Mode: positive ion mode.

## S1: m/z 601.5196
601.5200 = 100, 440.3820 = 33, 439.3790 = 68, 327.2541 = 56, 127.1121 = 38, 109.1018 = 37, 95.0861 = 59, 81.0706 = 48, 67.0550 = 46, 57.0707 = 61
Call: Tentative composition C39H69O4+. RT = 823 s.
Peak formulas, by exact mass: 57.0707 C4H9+ | 67.0550 C5H7+ | 81.0706 C6H9+ | 95.0861 C7H11+ | 109.1018 C8H13+ | 127.1121 C8H15O+ | 327.2541 C19H35O4+ | 439.3790 C27H51O4+ | 601.5200 precursor

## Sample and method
Organism: Homo sapiens
Instrument: Q-Exactive
Preparation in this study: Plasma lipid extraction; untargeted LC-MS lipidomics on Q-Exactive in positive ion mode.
Clinical group: early-stage lung cancer
Material: plasma
Method: positive mode LC-MS, Q-Exactive
Data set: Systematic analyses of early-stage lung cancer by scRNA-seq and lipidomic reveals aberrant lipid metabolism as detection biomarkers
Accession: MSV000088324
